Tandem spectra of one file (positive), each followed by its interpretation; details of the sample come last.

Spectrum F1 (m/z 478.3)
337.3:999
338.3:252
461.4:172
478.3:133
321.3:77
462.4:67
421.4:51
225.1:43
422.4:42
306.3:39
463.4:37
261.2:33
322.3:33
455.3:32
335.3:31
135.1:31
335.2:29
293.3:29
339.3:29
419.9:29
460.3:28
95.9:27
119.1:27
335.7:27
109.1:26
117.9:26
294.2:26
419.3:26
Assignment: Best ion formula, uncertain: C23H45NO7P+. Likely class: Glycerophospholipids. Confidence 0.81. Observed at 14.1 min.

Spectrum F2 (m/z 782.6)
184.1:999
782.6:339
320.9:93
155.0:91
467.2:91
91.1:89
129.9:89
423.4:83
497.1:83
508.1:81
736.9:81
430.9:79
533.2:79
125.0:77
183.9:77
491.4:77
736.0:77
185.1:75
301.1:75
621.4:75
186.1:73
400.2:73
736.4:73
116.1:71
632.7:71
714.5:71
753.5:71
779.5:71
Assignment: Probably PC 36:4, C44H80NO8P, as [M+H]+. Confidence 0.74. Observed at 16.6 min.

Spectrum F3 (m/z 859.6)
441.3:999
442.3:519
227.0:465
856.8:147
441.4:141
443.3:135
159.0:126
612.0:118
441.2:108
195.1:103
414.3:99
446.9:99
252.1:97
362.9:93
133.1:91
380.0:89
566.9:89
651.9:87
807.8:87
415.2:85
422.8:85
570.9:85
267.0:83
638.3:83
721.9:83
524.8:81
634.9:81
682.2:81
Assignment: Best ion formula, uncertain: C52H84NaO8+. A better scan would help confirm this. Observed at 19.7 min.

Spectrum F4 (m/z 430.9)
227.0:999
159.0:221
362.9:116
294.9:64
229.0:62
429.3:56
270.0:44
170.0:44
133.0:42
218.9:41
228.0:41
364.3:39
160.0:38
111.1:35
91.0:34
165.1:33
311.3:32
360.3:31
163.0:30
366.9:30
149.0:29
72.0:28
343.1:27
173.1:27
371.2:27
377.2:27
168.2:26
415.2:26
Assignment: Reads as inorganic or metal-containing ion. Confidence 0.80. Observed at 19.9 min.

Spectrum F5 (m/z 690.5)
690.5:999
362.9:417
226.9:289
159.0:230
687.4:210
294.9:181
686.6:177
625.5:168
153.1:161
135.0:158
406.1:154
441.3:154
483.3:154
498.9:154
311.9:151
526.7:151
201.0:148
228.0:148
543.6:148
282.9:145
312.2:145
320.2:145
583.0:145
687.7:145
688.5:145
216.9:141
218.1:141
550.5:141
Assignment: Reads as inorganic or metal-containing ion. Confidence 0.65. Observed at 20.1 min.

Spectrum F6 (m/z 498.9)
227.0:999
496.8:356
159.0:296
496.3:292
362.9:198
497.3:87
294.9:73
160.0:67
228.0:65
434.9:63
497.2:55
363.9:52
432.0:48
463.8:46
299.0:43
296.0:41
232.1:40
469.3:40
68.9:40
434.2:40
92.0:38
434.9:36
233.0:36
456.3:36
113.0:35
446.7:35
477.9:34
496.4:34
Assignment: Reads as inorganic or metal-containing ion. Confidence 0.65. Observed at 20.1 min.

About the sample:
Source: Peltigera hymenina (lichen)
Instrument: maXis
Method: UHPLC C18, Maxis Q-TOF, positive ESI
Material: lichen surface scrape
Extract: 50:50 acetonitrile/water
Study: Peltigera sp Lichen Average Surface Scrape
